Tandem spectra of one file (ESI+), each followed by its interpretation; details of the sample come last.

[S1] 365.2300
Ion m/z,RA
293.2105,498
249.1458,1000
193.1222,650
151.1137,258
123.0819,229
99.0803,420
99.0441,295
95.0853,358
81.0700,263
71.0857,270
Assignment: Best ion formula, uncertain: C21H33O5+. This scan alone may not settle the call. Confidence 0.69. RT = 4.9 min

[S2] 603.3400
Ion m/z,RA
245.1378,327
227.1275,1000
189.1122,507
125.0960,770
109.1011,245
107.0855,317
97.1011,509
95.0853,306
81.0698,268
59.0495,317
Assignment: Best ion formula, uncertain: C30H51O12+. RT = 4.9 min

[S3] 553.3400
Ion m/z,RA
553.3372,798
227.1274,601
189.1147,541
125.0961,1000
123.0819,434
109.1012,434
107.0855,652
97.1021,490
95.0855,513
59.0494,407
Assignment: Small ions: 109.1012 C8H13+, 107.0855 C8H11+, 97.1021 C7H13+, 95.0855 C7H11+, 59.0494 C3H7O+. Ranked ion formulas (unconfirmed): C29H50N2O6P+ 0.51. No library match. RT = 4.9 min

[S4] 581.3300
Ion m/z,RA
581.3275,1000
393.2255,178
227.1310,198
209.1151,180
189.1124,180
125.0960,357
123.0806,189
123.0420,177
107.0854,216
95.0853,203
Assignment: Small ions: 107.0854 C8H11+, 95.0853 C7H11+. No confident formula. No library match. RT = 4.9 min

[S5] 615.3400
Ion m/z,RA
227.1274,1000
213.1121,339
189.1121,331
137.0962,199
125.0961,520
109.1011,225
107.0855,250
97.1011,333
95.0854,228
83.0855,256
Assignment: Small ions: 109.1011 C8H13+, 107.0855 C8H11+, 97.1011 C7H13+, 95.0854 C7H11+, 83.0855 C6H11+. No confident formula. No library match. RT = 4.9 min

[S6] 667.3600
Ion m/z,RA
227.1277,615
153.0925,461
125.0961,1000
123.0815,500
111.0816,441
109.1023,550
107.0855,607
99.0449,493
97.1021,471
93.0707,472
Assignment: Small ions: 111.0816 C7H11O+, 109.1023 C8H13+, 107.0855 C8H11+, 99.0449 C5H7O2+, 97.1021 C7H13+, 93.0707 C7H9+. No confident formula. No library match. RT = 4.9 min

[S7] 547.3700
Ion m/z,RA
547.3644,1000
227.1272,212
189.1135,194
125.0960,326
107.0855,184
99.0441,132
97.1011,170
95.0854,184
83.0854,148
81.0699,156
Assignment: Small ions: 107.0855 C8H11+, 97.1011 C7H13+, 95.0854 C7H11+, 83.0854 C6H11+, 81.0699 C6H9+. No confident formula. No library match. RT = 4.9 min

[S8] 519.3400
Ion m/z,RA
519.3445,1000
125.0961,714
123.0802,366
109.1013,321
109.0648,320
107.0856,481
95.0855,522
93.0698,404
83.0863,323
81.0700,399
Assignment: Small ions: 109.1013 C8H13+, 107.0856 C8H11+, 95.0855 C7H11+, 93.0698 C7H9+, 83.0863 C6H11+, 81.0700 C6H9+. No confident formula. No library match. RT = 4.9 min

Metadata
Organism: Homo sapiens
Mass spectrometer: Q Exactive
Preparation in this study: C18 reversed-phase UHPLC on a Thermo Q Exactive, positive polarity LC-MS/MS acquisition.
Run details: method: C18 RP-UHPLC, positive mode, Q Exactive; material: feces
Project: ONR HumanStudy
